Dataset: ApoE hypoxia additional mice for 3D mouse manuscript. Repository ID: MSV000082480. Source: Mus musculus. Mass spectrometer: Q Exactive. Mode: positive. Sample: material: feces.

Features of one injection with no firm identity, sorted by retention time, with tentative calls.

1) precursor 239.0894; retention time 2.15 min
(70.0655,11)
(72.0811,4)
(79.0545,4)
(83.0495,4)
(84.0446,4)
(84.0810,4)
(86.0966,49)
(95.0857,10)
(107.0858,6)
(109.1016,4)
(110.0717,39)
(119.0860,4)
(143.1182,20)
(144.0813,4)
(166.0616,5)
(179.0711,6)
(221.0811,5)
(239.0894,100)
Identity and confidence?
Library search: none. No confident formula. Fragments with one fitting formula: 144.0813 C10H10N+, 110.0717 C5H8N3+, 109.1016 C8H13+, 107.0858 C8H11+, 95.0857 C7H11+, 86.0966 C5H12N+, 84.0810 C5H10N+, 84.0446 C4H6NO+, 83.0495 C5H7O+, 79.0545 C6H7+, 72.0811 C4H10N+, 70.0655 C4H8N+.

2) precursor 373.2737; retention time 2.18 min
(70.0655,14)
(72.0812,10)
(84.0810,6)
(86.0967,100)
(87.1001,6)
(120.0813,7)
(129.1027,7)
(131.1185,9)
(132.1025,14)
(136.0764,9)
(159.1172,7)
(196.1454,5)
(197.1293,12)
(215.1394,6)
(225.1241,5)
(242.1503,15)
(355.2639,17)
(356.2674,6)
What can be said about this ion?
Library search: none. No confident formula. Precursor loses H2O to 355.2639. Fragments with one fitting formula: 159.1172 C12H15+, 136.0764 C8H10NO+, 132.1025 C6H14NO2+, 131.1185 C6H15N2O+, 129.1027 C6H13N2O+, 120.0813 C8H10N+, 86.0967 C5H12N+, 84.0810 C5H10N+, 72.0812 C4H10N+, 70.0655 C4H8N+.

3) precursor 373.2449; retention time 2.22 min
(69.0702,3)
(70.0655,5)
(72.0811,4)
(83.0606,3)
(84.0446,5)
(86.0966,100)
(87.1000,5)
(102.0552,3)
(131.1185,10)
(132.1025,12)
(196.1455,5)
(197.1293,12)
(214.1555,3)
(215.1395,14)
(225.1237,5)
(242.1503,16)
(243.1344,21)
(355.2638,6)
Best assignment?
[M+H]+ of C17H32N4O5; a weak lead is Gln-Leu-Ile, CCC(C)C(NC(=O)C(CC(C)C)NC(=O)C(N)CCC(N)=O)C(=O)O or something close to it. Likely class: Carboxylic acids and derivatives.
Peak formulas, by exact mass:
70.0655 = C4H8N+
84.0446 = C4H6NO+
86.0966 = C5H12N+
131.1185 = C6H15N2O+
132.1025 = C6H14NO2+
196.1455 = C10H18N3O+ loss of C7H15NO4
197.1293 = C10H17N2O2+ loss of C7H16N2O3
215.1395 = C10H19N2O3+ loss of C7H14N2O2
225.1237 = C11H17N2O3+ loss of C6H16N2O2
242.1503 = C11H20N3O3+ loss of C6H13NO2
243.1344 = C11H19N2O4+ loss of C6H14N2O

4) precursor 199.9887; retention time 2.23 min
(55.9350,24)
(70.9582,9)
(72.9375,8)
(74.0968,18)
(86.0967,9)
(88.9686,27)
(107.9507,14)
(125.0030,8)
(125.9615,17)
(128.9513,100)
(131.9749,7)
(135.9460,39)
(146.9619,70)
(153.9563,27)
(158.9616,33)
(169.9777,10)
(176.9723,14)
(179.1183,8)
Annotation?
Likely inorganic or metal-containing ion.

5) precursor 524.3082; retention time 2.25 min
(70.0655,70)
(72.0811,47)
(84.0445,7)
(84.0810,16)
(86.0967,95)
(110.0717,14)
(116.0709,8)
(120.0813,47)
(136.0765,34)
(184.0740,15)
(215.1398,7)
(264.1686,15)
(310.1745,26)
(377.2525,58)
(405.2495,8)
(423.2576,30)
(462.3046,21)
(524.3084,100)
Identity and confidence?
Ion formula probably C23H43N5NaO7+. Another ion of the same compound would help confirm this.
Peak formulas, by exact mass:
70.0655 = C4H8N+
72.0811 = C4H10N+
84.0445 = C4H6NO+
84.0810 = C5H10N+
86.0967 = C5H12N+
110.0717 = C5H8N3+
116.0709 = C5H10NO2+
120.0813 = C8H10N+
136.0765 = C8H10NO+
184.0740 = C10H11NNaO+
215.1398 = C10H19N2O3+
264.1686 = C12H23N3NaO2+
310.1745 = C13H25N3NaO4+
377.2525 = C18H34N4NaO3+ loss of C5H9NO4
423.2576 = C19H36N4NaO5+ loss of C4H7NO2
524.3084 = C23H43N5NaO7+ (precursor)

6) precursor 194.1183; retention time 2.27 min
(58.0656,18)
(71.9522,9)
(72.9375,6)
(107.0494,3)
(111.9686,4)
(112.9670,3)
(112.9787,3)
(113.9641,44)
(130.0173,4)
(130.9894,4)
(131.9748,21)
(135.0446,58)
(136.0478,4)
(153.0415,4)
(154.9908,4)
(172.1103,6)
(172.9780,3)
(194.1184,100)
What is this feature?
[M]+ of C11H16NO2; best candidate, uncertain: (4-carboxyphenyl)methyl-trimethylazanium, C[N+](C)(C)Cc1ccc(C(=O)O)cc1.

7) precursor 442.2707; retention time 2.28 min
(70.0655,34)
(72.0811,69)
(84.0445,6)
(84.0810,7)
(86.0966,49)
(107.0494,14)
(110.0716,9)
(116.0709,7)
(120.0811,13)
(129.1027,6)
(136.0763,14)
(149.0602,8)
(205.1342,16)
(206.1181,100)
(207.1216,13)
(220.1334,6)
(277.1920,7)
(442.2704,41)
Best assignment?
Ion C25H36N3O4+, likely [M+H]+ of C25H35N3O4; structure open. Likely class: Phenols.
Peak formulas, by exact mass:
70.0655 = C4H8N+
72.0811 = C4H10N+
84.0445 = C4H6NO+
84.0810 = C5H10N+
86.0966 = C5H12N+
107.0494 = C7H7O+
110.0716 = C5H8N3+
116.0709 = C5H10NO2+
120.0811 = C8H10N+
129.1027 = C6H13N2O+
136.0763 = C8H10NO+
149.0602 = C9H9O2+
205.1342 = C12H17N2O+
206.1181 = C12H16NO2+
220.1334 = C13H18NO2+
277.1920 = C16H25N2O2+ loss of C9H11NO2
442.2704 = C25H36N3O4+ (precursor)
Structure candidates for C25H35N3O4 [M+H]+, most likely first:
0.09 NCCCCN(CCCNC(=O)CCc1ccc(O)cc1)C(=O)CCc1ccc(O)cc1 (in silico)
0.05 O=C(CCc1ccc(O)cc1)NCCCCNCCCNC(=O)CCc1ccc(O)cc1 (in silico)
0.86 other

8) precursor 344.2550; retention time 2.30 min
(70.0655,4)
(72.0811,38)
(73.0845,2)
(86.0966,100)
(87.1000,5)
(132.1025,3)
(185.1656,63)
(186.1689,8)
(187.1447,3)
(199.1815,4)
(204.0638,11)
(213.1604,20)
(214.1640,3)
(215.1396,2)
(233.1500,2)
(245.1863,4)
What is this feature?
[M+H]+ of C17H33N3O4; a weak lead is Val-Leu-Ile, CCC(C)C(NC(=O)C(CC(C)C)NC(=O)C(N)C(C)C)C(=O)O or something close to it. Likely class: Polypeptides.
Peak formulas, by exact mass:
72.0811 = C4H10N+
86.0966 = C5H12N+
185.1656 = C10H21N2O+ loss of C7H13NO3
199.1815 = C11H23N2O+ loss of C6H11NO3
213.1604 = C11H21N2O2+ loss of C6H13NO2
245.1863 = C12H25N2O3+ loss of C5H9NO
Structure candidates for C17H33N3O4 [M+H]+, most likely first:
0.06 Val-Ile-Ile, CCC(C)C(NC(=O)C(NC(=O)C(N)C(C)C)C(C)CC)C(=O)O
0.04 Val-Ile-Leu, CCC(C)C(NC(=O)C(N)C(C)C)C(=O)NC(CC(C)C)C(=O)O
0.03 Val-Leu-Ile, CCC(C)C(NC(=O)C(CC(C)C)NC(=O)C(N)C(C)C)C(=O)O
0.87 other

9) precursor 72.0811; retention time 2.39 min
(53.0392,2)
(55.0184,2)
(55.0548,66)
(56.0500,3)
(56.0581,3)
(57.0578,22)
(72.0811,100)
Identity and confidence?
Ion formula probably C4H10N+.
Peak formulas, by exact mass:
55.0548 = C4H7+ loss of NH3
72.0811 = C4H10N+ (precursor)

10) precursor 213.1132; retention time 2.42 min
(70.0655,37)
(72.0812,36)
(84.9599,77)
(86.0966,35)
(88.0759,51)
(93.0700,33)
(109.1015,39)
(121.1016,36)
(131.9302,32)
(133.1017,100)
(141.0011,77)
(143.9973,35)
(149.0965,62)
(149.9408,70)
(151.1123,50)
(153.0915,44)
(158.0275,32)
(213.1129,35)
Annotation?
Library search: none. No confident formula. Precursor loses C2H4O2 to 153.0915, CH2O2 + H2O to 149.0965. Fragments with one fitting formula: 151.1123 C10H15O+, 149.0965 C10H13O+, 133.1017 C10H13+, 121.1016 C9H13+, 109.1015 C8H13+, 93.0700 C7H9+, 88.0759 C4H10NO+, 72.0812 C4H10N+, 70.0655 C4H8N+.

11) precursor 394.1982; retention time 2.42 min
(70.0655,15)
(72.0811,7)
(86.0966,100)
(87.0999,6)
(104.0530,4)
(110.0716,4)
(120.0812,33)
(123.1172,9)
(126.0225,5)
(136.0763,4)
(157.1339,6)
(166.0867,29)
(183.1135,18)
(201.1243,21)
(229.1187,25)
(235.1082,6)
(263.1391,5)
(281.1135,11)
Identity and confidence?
Ion C19H28N3O6+, likely [M+H]+ of C19H27N3O6; structure open.
Peak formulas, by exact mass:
70.0655 = C4H8N+
72.0811 = C4H10N+
86.0966 = C5H12N+
110.0716 = C5H8N3+
120.0812 = C8H10N+
123.1172 = C9H15+
157.1339 = C8H17N2O+
166.0867 = C9H12NO2+
183.1135 = C9H15N2O2+
201.1243 = C9H17N2O3+ loss of C10H11NO3
229.1187 = C10H17N2O4+ loss of C9H11NO2
235.1082 = C12H15N2O3+ loss of C7H13NO3
263.1391 = C14H19N2O3+ loss of C5H9NO3
281.1135 = C13H17N2O5+ loss of C6H11NO
Structure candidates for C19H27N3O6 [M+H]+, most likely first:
0.30 Ile-Asp-Phe, CCC(C)C(N)C(=O)NC(CC(=O)O)C(=O)NC(Cc1ccccc1)C(=O)O
0.12 Leu-Asp-Phe, CC(C)CC(N)C(=O)NC(CC(=O)O)C(=O)NC(Cc1ccccc1)C(=O)O
0.58 other

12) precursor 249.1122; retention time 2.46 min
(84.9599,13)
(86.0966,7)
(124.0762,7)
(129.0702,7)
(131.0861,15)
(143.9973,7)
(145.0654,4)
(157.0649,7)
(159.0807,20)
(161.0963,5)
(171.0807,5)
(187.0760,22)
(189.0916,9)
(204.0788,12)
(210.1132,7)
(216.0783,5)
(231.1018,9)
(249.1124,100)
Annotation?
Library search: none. No confident formula. Precursor loses H2O to 231.1018, C2H4O2 to 189.0916. Fragments with one fitting formula: 131.0861 C10H11+, 129.0702 C10H9+, 124.0762 C7H10NO+, 86.0966 C5H12N+.

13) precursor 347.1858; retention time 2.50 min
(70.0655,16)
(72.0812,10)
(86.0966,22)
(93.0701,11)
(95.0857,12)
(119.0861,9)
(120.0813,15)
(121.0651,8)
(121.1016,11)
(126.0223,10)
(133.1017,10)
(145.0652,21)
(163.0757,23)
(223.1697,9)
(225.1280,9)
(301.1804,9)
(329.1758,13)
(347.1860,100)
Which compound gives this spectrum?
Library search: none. No confident formula. Precursor loses H2O to 329.1758, CH2O2 to 301.1804. Fragments with one fitting formula: 133.1017 C10H13+, 121.1016 C9H13+, 121.0651 C8H9O+, 120.0813 C8H10N+, 119.0861 C9H11+, 95.0857 C7H11+, 93.0701 C7H9+, 86.0966 C5H12N+, 72.0812 C4H10N+, 70.0655 C4H8N+.

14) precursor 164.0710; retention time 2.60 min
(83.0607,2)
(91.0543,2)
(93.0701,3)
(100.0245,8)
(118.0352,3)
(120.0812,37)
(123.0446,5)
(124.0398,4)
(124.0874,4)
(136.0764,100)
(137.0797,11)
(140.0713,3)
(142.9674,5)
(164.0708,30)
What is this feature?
[M+H-H2O]+ of C9H11NO3; best candidate, uncertain: Tyrosine, NC(Cc1ccc(O)cc1)C(=O)O.
Peak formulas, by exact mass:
120.0812 = C8H10N+ loss of CO2
123.0446 = C7H7O2+ loss of C2H3N
136.0764 = C8H10NO+ loss of CO
164.0708 = C9H10NO2+ (precursor)
Structure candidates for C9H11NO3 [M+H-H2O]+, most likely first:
0.66 Tyrosine, NC(Cc1ccc(O)cc1)C(=O)O
0.34 other

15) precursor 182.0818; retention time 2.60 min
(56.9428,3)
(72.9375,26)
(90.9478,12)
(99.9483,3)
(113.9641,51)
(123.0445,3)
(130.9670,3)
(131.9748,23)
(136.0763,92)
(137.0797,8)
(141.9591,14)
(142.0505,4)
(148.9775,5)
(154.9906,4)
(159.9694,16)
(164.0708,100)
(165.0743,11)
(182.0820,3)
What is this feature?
Ion formula probably C9H12NO3+.
Peak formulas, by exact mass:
136.0763 = C8H10NO+ loss of CH2O2
142.0505 = C6H8NO3+ loss of C3H4
164.0708 = C9H10NO2+ loss of H2O
182.0820 = C9H12NO3+ (precursor)
Structure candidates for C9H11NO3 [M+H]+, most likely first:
0.12 Tyrosine, NC(Cc1ccc(O)cc1)C(=O)O
0.88 other

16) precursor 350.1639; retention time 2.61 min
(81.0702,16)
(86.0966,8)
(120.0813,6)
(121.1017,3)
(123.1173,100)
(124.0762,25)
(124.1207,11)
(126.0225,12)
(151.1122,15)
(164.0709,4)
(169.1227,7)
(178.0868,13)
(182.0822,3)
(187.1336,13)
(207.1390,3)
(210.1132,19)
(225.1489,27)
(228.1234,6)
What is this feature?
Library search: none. Ranked ion formulas (unconfirmed): C15H28NO6S+ 0.84. Top candidate: [M+H]+ of C15H27NO6S. Assuming C15H28NO6S+: assigned ions: 228.1234 C11H18NO4+, 225.1489 C13H21O3+, 210.1132 C11H16NO3+, 187.1336 C10H19O3+, 178.0868 C10H12NO2+, 169.1227 C10H17O2+, 164.0709 C9H10NO2+, 151.1122 C10H15O+, 126.0225 C2H8NO3S+, 124.0762 C7H10NO+, 123.1173 C9H15+, 120.0813 C8H10N+, 86.0966 C5H12N+, 81.0702 C6H9+.

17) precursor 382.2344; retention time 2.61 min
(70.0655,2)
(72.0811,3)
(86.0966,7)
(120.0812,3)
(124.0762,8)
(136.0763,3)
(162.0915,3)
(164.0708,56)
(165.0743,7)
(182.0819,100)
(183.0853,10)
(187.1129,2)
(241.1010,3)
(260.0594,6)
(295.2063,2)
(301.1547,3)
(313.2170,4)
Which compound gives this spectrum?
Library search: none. Ranked ion formulas (unconfirmed): C19H32N3O5+ 0.51. Top candidate: [M+H]+ of C19H31N3O5. Assuming C19H32N3O5+: peaks explained: 182.0819 C9H12NO3+, 164.0708 C9H10NO2+, 124.0762 C7H10NO+, 86.0966 C5H12N+.

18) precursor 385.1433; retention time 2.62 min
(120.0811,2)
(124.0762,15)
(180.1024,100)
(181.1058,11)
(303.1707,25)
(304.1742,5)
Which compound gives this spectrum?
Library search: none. Ranked ion formulas (unconfirmed): C17H25N2O6S+ 0.37. Fragments with one fitting formula: 124.0762 C7H10NO+.

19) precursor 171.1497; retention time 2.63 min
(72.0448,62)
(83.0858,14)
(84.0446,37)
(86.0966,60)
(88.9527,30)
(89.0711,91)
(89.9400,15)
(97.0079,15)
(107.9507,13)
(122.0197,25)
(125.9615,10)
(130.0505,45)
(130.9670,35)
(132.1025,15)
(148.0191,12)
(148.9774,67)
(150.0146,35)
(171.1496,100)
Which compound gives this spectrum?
Ion formula probably C9H19N2O+. A better scan would help confirm this.

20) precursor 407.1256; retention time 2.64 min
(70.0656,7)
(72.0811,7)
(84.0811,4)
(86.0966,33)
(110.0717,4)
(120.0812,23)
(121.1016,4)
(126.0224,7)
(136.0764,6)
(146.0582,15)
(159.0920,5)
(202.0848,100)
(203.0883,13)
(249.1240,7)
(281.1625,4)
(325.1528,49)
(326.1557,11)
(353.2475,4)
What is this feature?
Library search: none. No confident formula. Fragments with one fitting formula: 136.0764 C8H10NO+, 120.0812 C8H10N+, 86.0966 C5H12N+, 72.0811 C4H10N+, 70.0656 C4H8N+.

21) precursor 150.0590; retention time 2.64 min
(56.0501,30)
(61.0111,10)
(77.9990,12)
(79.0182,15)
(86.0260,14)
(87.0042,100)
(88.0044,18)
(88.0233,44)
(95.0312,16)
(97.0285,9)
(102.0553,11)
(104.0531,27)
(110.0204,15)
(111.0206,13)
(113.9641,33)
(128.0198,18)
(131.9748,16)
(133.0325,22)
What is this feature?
Ion formula C5H12NO2S+; adduct and structure open. Some main peaks are unassigned, so the spectrum may be mixed.

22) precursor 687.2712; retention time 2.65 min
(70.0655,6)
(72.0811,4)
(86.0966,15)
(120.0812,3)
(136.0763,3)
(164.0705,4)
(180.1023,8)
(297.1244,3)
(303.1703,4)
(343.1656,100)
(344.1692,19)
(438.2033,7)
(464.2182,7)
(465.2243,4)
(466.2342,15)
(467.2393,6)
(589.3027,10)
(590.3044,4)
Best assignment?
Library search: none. No confident formula. Fragments with one fitting formula: 86.0966 C5H12N+, 70.0655 C4H8N+.

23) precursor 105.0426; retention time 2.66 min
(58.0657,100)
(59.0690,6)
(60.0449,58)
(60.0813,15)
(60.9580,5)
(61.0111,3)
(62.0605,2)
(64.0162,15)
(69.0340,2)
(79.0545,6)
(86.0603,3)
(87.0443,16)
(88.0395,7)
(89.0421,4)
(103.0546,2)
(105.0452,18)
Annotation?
Ion formula C4H6N2Na+; adduct and structure open. Another ion of the same compound would help confirm this. Some main peaks are unassigned, so the spectrum may be mixed.

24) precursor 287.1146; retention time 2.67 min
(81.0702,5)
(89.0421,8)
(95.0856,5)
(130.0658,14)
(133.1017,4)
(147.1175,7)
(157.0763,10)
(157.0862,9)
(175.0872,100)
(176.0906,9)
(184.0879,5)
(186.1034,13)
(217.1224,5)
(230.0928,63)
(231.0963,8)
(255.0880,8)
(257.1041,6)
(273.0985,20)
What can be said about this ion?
Ion formula probably C14H15N4O3+.
Peak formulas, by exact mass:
81.0702 = C6H9+
95.0856 = C7H11+ loss of C7H4N4O3
130.0658 = C9H8N+ loss of C5H7N3O3
133.1017 = C10H13+ loss of C4H2N4O3
147.1175 = C11H15+ loss of C3N4O3
157.0763 = C10H9N2+ loss of C4H6N2O3
175.0872 = C10H11N2O+ loss of C4H4N2O2
184.0879 = C11H10N3+ loss of C3H5NO3
186.1034 = C11H12N3+ loss of C3H3NO3
230.0928 = C12H12N3O2+ loss of C2H3NO
255.0880 = C13H11N4O2+ loss of CH4O
257.1041 = C13H13N4O2+ loss of CH2O
273.0985 = C13H13N4O3+ loss of CH2

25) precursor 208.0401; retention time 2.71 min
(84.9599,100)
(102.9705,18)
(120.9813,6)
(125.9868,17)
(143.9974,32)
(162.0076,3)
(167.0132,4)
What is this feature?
Probably not a sample metabolite as such: calcium adduct ion, CaC7H10N3O2+.
